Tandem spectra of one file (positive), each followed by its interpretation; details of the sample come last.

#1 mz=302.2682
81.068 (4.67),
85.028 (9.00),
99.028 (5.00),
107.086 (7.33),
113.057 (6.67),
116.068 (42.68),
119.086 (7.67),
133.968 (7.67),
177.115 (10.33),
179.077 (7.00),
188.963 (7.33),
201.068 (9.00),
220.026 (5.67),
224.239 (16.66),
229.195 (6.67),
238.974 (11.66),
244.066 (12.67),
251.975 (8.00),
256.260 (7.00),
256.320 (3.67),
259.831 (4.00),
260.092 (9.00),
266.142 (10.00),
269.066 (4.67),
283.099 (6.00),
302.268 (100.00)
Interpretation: Best ion formula, uncertain: C17H36NO3+. Retention 363 s.

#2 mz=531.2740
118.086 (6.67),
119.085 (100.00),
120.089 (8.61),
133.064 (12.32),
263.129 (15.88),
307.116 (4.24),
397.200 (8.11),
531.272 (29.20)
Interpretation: Low-mass fragments fit 119.085 C9H11+, 118.086 C5H12NO2+. Retention 366 s.

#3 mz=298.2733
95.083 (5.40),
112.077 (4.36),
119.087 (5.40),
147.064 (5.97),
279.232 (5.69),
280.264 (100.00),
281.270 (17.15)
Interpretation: Composition C18H36NO2+; not identified further. Retention 369 s.

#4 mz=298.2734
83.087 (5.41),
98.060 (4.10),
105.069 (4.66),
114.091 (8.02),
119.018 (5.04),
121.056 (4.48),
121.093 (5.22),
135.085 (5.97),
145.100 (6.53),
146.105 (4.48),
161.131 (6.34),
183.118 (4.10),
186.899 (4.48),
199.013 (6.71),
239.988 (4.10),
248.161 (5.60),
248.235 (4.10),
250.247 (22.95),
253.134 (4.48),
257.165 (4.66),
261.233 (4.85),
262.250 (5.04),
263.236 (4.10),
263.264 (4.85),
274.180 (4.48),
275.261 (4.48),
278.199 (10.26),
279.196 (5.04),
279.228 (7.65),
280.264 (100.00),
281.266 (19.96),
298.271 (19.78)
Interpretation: Tentatively the lipid SPB 18:2;O2 (C18H35NO2, [M+H]+). Retention 370 s.
Peak assignments: 298.271 C18H36NO2+ precursor | 280.264 C18H34NO+ (loss of H2O) | 263.236 C18H31O+ (loss of H2O + NH3) | 145.100 C11H13+ (loss of C7H23NO2) | 114.091 C6H12NO+ (loss of C12H24O) | 98.060 C5H8NO+

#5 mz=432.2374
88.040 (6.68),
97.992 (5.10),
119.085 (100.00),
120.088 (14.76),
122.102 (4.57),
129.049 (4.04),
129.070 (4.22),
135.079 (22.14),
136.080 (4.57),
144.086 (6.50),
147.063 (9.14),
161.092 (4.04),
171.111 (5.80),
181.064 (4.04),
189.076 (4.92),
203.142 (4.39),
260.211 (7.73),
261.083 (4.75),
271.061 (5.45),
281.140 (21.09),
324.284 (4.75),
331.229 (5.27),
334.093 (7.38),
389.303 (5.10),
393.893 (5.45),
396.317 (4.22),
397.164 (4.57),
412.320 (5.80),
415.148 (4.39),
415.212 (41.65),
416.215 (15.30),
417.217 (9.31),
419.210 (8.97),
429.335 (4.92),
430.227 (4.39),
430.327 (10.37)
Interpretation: Best ion formula, uncertain: C24H34NO6+. Retention 371 s.
Peak assignments: 415.212 C24H31O6+ (loss of NH3) | 281.140 C18H19NO2+• | 203.142 C14H19O+ | 181.064 C13H9O+ | 129.070 C10H9+ | 119.085 C9H11+

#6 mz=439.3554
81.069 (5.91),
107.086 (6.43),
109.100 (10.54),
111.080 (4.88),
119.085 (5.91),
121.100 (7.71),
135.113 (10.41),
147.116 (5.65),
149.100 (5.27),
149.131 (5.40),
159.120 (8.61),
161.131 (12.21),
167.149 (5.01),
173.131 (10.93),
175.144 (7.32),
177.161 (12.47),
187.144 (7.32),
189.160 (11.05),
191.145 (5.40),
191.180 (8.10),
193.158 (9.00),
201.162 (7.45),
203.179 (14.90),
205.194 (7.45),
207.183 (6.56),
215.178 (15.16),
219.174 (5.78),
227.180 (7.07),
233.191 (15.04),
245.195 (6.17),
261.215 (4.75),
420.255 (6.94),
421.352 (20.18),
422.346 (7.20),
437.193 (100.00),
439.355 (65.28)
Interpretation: Composition C30H47O2+; not identified further. Retention 371 s.

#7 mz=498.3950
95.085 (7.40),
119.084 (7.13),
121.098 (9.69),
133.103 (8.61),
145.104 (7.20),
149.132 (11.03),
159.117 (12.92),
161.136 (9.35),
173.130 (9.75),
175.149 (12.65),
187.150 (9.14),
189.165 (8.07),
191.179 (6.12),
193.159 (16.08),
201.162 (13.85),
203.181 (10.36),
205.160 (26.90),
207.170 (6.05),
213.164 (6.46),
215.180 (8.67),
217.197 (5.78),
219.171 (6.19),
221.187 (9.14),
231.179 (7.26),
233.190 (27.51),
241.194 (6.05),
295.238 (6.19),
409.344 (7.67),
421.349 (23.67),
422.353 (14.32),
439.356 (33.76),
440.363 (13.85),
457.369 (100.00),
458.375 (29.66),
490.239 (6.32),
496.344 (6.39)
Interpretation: Low-mass fragments fit 159.117 C12H15+, 149.132 C11H17+, 119.084 C9H11+, 95.085 C7H11+. Retention 372 s.

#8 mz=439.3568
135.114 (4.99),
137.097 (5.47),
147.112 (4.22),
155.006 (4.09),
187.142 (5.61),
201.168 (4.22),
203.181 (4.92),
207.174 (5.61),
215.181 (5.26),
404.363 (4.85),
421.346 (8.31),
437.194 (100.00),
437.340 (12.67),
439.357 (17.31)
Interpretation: Best ion formula, uncertain: C30H47O2+. Much of the strong signal is not assigned to this ion. Retention 373 s.

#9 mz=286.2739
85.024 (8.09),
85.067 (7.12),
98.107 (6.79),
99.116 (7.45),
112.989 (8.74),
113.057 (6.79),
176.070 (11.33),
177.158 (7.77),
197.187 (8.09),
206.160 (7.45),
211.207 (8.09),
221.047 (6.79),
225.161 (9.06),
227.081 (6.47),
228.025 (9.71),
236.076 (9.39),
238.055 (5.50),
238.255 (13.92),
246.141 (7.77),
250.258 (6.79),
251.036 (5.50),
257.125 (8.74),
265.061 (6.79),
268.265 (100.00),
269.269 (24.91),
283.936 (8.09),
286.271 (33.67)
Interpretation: Composition C17H36NO2+; not identified further. Retention 373 s.

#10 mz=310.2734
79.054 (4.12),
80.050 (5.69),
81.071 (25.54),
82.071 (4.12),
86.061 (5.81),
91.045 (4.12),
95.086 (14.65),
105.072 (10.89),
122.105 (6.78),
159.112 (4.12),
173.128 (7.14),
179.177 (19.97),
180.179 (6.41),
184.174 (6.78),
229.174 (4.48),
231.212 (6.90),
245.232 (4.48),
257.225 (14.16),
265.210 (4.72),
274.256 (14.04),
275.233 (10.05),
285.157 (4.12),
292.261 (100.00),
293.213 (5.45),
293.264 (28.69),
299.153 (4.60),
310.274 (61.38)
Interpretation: Composition C19H36NO2+; not identified further. This scan alone may not settle the call. Retention 375 s.

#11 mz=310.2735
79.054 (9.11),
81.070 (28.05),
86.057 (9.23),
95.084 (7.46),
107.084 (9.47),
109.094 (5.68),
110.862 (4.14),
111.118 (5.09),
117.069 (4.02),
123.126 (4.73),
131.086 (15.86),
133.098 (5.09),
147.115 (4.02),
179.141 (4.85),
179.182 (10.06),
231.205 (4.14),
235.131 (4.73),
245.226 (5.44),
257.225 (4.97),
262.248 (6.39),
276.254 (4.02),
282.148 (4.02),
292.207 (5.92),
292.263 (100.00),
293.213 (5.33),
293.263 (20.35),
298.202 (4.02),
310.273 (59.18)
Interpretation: Composition C19H36NO2+; not identified further. This scan alone may not settle the call. Retention 376 s.
Peak assignments: 310.273 C19H36NO2+ precursor | 292.263 C19H34NO+ (loss of H2O) | 257.225 C19H29+ (loss of 2 H2O + NH3) | 245.226 C18H29+ (loss of CH7NO2) | 131.086 C10H11+ (loss of C9H25NO2) | 117.069 C9H9+ (loss of C10H27NO2) | 81.070 C6H9+ | 79.054 C6H7+

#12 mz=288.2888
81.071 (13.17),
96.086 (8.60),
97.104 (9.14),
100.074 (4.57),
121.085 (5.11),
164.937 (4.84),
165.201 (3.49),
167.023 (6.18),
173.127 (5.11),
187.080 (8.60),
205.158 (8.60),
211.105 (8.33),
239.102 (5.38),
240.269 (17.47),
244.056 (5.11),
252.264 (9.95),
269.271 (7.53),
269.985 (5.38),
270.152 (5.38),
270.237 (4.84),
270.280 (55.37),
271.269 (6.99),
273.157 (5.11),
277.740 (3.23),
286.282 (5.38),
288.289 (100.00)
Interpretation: Ion C17H38NO2+, likely [M+H]+ of C17H37NO2; structure open. Retention 376 s.
Peak assignments: 288.289 C17H38NO2+ precursor | 270.280 C17H36NO+ (loss of H2O) | 240.269 C16H34N+ (loss of CH4O2) | 100.074 C5H10NO+ (loss of C12H28O)

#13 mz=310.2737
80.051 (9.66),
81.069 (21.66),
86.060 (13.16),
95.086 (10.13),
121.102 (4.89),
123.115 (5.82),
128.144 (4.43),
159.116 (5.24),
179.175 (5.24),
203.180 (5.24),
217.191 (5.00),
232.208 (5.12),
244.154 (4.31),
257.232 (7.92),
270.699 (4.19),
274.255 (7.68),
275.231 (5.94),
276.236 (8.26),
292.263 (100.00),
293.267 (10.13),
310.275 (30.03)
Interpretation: Composition C19H36NO2+; not identified further. This scan alone may not settle the call. Retention 377 s.
Peak assignments: 310.275 C19H36NO2+ precursor | 292.263 C19H34NO+ (loss of H2O) | 159.116 C12H15+ (loss of C7H21NO2) | 128.144 C8H18N+ (loss of C11H18O2) | 86.060 C4H8NO+ | 81.069 C6H9+

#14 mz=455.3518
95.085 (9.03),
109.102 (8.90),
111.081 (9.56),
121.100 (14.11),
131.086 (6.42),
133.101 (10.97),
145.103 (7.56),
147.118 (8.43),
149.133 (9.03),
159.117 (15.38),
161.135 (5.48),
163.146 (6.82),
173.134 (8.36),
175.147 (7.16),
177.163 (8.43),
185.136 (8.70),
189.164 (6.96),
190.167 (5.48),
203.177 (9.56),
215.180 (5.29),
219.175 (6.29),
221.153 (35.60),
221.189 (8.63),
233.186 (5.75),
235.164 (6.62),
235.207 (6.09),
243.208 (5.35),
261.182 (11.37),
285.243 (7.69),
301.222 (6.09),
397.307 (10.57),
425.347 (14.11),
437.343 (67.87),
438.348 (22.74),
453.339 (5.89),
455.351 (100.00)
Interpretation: Composition C30H47O3+; not identified further. Retention 378 s.
Peak assignments: 455.351 C30H47O3+ precursor | 397.307 C27H41O2+ (loss of C3H6O) | 285.243 C17H33O3+ (loss of C13H14) | 221.189 C15H25O+ | 221.153 C14H21O2+ | 219.175 C15H23O+ | 215.180 C16H23+ | 189.164 C14H21+ | 177.163 C13H21+ | 175.147 C13H19+ | 159.117 C12H15+ | 149.133 C11H17+ | 133.101 C10H13+ | 131.086 C10H11+ | 121.100 C9H13+ | 111.081 C7H11O+ | 109.102 C8H13+ | 95.085 C7H11+

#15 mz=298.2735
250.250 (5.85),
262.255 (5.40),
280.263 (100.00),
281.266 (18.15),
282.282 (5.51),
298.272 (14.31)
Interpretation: Ion C18H36NO2+, likely [M+H]+ of C18H35NO2; structure open. This scan alone may not settle the call. Retention 379 s.
Peak assignments: 298.272 C18H36NO2+ precursor | 280.263 C18H34NO+ (loss of H2O)

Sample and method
Organism or sample type: Mus musculus
Instrument: Bruker impact HD (Q-TOF)
Preparation in this study: Untargeted LC-MS/MS on a Bruker impact HD Q-TOF of extracts from maternal and fetal tissues, serum, urine, feces and cecal content.
Material: feces
Time: embryonic day 17.5
Study: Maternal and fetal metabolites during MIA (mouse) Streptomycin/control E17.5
